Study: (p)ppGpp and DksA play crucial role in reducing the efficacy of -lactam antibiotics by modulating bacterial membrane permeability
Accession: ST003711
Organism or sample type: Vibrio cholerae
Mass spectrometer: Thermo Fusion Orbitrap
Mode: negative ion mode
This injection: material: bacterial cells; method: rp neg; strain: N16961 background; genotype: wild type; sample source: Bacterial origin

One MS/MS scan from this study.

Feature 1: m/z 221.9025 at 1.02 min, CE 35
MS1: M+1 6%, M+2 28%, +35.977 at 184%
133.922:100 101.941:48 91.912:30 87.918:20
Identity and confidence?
Reads as inorganic or metal-containing ion.
